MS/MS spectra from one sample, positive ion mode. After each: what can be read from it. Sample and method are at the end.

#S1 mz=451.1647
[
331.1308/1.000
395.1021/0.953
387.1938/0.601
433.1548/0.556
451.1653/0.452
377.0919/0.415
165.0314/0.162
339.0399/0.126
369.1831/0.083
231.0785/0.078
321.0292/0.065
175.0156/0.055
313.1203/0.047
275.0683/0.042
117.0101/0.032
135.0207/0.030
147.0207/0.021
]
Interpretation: Losses from the precursor: H2O to 433.1548, C4H8 to 395.1021. Candidate ion formulas, none certain: C19H33O8P2+, score 0.32. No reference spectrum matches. Eluted at 186 s.

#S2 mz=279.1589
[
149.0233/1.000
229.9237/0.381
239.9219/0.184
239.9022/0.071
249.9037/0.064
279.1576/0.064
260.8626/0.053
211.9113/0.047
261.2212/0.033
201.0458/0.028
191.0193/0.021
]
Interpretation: Tentatively Dibutyl phthalate, CCCCOC(=O)c1ccccc1C(=O)OCCCC or a related isomer (C16H22O4, [M+H]+). Eluted at 206 s.
Structure candidates for C16H22O4 [M+H]+, most likely first: Dibutyl phthalate, CCCCOC(=O)c1ccccc1C(=O)OCCCC 61%; none of these 39%
Peak assignments: 279.1576 = C16H23O4+ precursor; 149.0233 = C8H5O3+

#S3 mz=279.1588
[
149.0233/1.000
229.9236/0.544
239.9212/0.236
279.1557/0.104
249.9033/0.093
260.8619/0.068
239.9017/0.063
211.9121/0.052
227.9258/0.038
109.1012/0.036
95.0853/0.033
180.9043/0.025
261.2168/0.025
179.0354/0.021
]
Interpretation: Tentatively Dibutyl phthalate, CCCCOC(=O)c1ccccc1C(=O)OCCCC or a related isomer (C16H22O4, [M+H]+). Eluted at 195 s.
Structure candidates for C16H22O4 [M+H]+, most likely first: Dibutyl phthalate, CCCCOC(=O)c1ccccc1C(=O)OCCCC 62%; none of these 38%
Peak assignments: 279.1557 = C16H23O4+ precursor; 149.0233 = C8H5O3+

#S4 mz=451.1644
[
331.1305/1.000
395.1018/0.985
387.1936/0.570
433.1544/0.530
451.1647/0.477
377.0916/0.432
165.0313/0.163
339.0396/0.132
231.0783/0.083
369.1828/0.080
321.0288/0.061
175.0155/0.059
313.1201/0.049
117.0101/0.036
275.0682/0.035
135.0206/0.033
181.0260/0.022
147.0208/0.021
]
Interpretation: Losses from the precursor: H2O to 433.1544, C4H8 to 395.1018. Candidate ion formulas, none certain: C19H33O8P2+, score 0.54. Top candidate: [M+H]+ of C19H32O8P2. Assuming C19H33O8P2+: main product ions: 433.1544 C19H31O7P2+, 395.1018 C15H25O8P2+, 377.0916 C15H23O7P2+, 369.1828 C19H30O5P+, 339.0396 C11H17O8P2+, 321.0288 C11H15O7P2+, 313.1201 C15H22O5P+, 231.0783 C10H16O4P+, 175.0155 C6H8O4P+, 165.0313 C5H10O4P+. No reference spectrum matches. Eluted at 207 s.

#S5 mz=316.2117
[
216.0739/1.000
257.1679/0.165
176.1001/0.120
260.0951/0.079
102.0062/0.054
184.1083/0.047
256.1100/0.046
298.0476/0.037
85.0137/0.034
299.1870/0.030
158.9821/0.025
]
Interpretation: Ion formula probably C16H30NO5+. A better scan would help confirm this. Some main peaks are unassigned, so the spectrum may be mixed. Eluted at 188 s.

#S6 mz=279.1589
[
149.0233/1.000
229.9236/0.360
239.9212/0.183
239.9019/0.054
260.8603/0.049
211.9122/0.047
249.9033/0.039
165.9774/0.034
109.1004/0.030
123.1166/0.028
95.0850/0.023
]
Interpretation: Tentatively Dibutyl phthalate, CCCCOC(=O)c1ccccc1C(=O)OCCCC or a related isomer (C16H22O4, [M+H]+). Eluted at 216 s.
Structure candidates for C16H22O4 [M+H]+, most likely first: Dibutyl phthalate, CCCCOC(=O)c1ccccc1C(=O)OCCCC 60%; none of these 40%
Peak assignments: 149.0233 = C8H5O3+

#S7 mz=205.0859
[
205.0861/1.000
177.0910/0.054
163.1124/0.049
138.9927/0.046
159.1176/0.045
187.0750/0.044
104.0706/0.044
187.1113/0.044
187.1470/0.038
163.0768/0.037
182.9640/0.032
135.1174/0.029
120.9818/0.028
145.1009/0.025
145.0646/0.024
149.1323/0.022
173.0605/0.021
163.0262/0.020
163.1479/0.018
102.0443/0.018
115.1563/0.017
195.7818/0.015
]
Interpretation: Ion formula probably C12H13O3+. Eluted at 202 s.

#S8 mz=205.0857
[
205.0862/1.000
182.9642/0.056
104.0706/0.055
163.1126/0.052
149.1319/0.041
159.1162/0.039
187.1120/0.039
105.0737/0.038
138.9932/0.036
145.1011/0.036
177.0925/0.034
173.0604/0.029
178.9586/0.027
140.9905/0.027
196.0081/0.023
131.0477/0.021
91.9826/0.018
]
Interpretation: Composition C12H13O3+; not identified further. A better scan would help confirm this. Eluted at 221 s.

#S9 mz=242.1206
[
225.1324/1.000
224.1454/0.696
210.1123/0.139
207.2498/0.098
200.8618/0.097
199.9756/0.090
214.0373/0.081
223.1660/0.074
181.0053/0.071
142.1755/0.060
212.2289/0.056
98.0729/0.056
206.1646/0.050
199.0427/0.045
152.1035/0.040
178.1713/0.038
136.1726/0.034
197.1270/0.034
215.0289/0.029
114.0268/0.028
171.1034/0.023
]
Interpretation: Ion formula probably C12H20NO2S+. A better scan would help confirm this. Some main peaks are unassigned, so the spectrum may be mixed. Eluted at 212 s.

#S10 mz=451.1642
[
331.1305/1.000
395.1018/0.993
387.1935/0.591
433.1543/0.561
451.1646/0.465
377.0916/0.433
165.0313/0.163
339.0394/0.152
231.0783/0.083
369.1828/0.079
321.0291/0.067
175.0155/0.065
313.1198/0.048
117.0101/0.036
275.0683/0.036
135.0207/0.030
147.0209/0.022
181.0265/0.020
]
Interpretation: Losses from the precursor: H2O to 433.1543, C4H8 to 395.1018. Candidate ion formulas, none certain: C19H33O8P2+, score 0.69; C24H29NaO5P+, score 0.08. Top candidate: [M+H]+ of C19H32O8P2. Assuming C19H33O8P2+: assigned ions: 433.1543 C19H31O7P2+, 395.1018 C15H25O8P2+, 377.0916 C15H23O7P2+, 369.1828 C19H30O5P+, 339.0394 C11H17O8P2+, 321.0291 C11H15O7P2+, 313.1198 C15H22O5P+, 231.0783 C10H16O4P+, 175.0155 C6H8O4P+, 165.0313 C5H10O4P+. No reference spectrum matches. Eluted at 197 s.

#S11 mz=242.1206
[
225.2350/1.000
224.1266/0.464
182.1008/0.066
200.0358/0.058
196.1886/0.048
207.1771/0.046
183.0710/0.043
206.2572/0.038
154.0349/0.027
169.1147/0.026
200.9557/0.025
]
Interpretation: Ion formula probably C12H20NO2S+. A better scan would help confirm this. Some main peaks are unassigned, so the spectrum may be mixed. Eluted at 226 s.

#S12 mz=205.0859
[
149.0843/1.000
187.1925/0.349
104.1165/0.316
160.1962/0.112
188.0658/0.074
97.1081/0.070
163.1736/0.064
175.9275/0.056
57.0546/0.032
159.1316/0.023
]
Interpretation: Composition C12H13O3+; not identified further. A better scan would help confirm this. Some main peaks are unassigned, so the spectrum may be mixed. Eluted at 214 s.

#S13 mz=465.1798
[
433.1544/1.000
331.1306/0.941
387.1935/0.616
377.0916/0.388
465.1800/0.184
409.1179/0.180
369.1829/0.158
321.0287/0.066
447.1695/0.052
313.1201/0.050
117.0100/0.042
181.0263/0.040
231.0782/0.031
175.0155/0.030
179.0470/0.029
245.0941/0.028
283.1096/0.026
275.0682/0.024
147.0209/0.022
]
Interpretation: Losses from the precursor: CH4O to 433.1544, C4H8 to 409.1179. Candidate ion formulas, none certain: C20H35O8P2+, score 0.73. Top candidate: [M+H]+ of C20H34O8P2. Assuming C20H35O8P2+: fragments: 447.1695 C20H33O7P2+, 433.1544 C19H31O7P2+, 409.1179 C16H27O8P2+, 377.0916 C15H23O7P2+, 369.1829 C19H30O5P+, 321.0287 C11H15O7P2+, 313.1201 C15H22O5P+. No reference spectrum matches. Eluted at 230 s.

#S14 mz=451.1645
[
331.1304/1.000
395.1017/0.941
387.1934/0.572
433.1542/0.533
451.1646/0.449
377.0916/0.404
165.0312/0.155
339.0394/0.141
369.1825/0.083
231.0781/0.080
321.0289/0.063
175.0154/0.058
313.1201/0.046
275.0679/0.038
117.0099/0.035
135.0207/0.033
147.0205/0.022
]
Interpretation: Losses from the precursor: H2O to 433.1542, C4H8 to 395.1017. Candidate ion formulas, none certain: C19H33O8P2+, score 0.54. Top candidate: [M+H]+ of C19H32O8P2. Assuming C19H33O8P2+: main product ions: 433.1542 C19H31O7P2+, 395.1017 C15H25O8P2+, 377.0916 C15H23O7P2+, 369.1825 C19H30O5P+, 339.0394 C11H17O8P2+, 321.0289 C11H15O7P2+, 313.1201 C15H22O5P+, 231.0781 C10H16O4P+, 175.0154 C6H8O4P+, 165.0312 C5H10O4P+. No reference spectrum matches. Eluted at 229 s.

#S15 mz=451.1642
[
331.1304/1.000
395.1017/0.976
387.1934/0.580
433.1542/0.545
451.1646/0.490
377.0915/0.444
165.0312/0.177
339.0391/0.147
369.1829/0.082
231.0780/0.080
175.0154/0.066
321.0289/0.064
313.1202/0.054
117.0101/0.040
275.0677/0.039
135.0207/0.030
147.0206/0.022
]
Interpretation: Losses from the precursor: H2O to 433.1542, C4H8 to 395.1017. Candidate ion formulas, none certain: C19H33O8P2+, score 0.68; C24H29NaO5P+, score 0.09. Top candidate: [M+H]+ of C19H32O8P2. Assuming C19H33O8P2+: fragments: 433.1542 C19H31O7P2+, 395.1017 C15H25O8P2+, 377.0915 C15H23O7P2+, 369.1829 C19H30O5P+, 339.0391 C11H17O8P2+, 321.0289 C11H15O7P2+, 313.1202 C15H22O5P+, 231.0780 C10H16O4P+, 175.0154 C6H8O4P+, 165.0312 C5H10O4P+. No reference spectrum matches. Eluted at 218 s.

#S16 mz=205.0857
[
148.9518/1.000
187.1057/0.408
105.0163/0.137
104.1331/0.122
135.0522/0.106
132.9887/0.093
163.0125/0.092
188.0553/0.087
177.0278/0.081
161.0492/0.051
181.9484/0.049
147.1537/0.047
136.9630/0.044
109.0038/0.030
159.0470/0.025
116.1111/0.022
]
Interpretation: Ion formula probably C12H13O3+. A better scan would help confirm this. Some main peaks are unassigned, so the spectrum may be mixed. Eluted at 234 s.

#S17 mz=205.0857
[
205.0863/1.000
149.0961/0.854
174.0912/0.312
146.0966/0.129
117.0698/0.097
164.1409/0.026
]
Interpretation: Ion formula probably C12H13O3+. Eluted at 193 s.
Structure candidates for C12H12O3 [M+H]+, most likely first: Cc1c2c(c(C=O)c3c1CCO3)OCC2 22%; 8-oxatetracyclo[4.3.3.12,5.01,6]tridec-3-ene-7,9-dione, O=C1OC(=O)C23CCCC12C1C=CC3C1 8%; Cc1c2c(c(C=O)c3c1OCC3)OCC2 7%; 7-methoxy-3,4-dimethyl-2H-chromen-2-one, COc1ccc2c(C)c(C)c(=O)oc2c1 6%; 8-methoxy-4,6-dimethylchromen-2-one, COc1cc(C)cc2c(C)cc(=O)oc12 3%; none of these 54%
Peak assignments: 205.0863 = C12H13O3+ precursor; 149.0961 = C10H13O+; 117.0698 = C9H9+

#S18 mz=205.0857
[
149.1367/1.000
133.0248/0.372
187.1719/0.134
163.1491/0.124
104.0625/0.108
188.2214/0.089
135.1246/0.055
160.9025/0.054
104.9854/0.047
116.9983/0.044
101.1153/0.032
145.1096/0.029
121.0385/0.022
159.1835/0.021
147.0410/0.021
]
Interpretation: Ion formula probably C12H13O3+. A better scan would help confirm this. Some main peaks are unassigned, so the spectrum may be mixed. Eluted at 194 s.

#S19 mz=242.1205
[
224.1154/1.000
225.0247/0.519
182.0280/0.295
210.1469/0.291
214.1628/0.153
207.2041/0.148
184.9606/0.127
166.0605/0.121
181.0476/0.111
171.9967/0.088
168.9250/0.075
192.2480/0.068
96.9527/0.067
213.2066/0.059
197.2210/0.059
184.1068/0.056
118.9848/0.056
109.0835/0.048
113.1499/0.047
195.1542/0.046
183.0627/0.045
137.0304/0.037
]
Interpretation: Ion formula probably C12H20NO2S+. A better scan would help confirm this. Some main peaks are unassigned, so the spectrum may be mixed. Eluted at 192 s.

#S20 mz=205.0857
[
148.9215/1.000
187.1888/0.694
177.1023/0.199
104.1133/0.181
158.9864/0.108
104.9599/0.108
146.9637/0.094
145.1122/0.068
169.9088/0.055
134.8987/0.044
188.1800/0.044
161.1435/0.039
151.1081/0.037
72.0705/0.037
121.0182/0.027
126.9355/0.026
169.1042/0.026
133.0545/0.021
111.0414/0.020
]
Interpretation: Composition C12H13O3+; not identified further. A better scan would help confirm this. Some main peaks are unassigned, so the spectrum may be mixed. Eluted at 222 s.

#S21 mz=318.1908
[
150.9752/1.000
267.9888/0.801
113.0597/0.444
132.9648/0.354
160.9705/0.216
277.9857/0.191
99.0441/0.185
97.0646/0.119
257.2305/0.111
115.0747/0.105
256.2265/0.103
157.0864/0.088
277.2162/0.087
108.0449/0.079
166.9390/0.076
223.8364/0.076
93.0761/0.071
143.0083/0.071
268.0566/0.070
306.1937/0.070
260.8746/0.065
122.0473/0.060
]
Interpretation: Composition C15H28NO6+; not identified further. A better scan would help confirm this. Eluted at 224 s.

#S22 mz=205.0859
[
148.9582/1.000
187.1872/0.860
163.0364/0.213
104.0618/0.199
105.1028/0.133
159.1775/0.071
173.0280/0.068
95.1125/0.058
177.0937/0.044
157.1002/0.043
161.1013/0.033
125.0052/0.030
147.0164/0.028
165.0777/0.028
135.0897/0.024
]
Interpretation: Ion formula probably C12H13O3+. A better scan would help confirm this. Some main peaks are unassigned, so the spectrum may be mixed. Eluted at 203 s.

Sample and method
Organism: Homo sapiens
MS platform: LTQ Velos ETD
Clinical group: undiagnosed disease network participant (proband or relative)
Material: blood plasma
Method: LC-MS/MS lipidomics positive mode
Dataset: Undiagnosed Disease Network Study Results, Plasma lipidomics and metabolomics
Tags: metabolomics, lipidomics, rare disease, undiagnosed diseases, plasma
